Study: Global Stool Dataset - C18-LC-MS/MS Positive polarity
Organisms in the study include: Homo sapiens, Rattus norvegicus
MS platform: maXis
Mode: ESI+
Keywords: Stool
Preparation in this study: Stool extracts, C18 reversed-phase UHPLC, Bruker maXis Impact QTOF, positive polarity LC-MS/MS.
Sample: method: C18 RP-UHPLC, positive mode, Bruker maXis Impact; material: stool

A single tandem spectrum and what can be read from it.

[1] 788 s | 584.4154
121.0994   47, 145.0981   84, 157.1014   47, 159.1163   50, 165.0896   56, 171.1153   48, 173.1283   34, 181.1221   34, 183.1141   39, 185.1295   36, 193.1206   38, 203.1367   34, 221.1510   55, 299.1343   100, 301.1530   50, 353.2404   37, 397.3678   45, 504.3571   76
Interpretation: Ion formula probably C32H58NO8+.
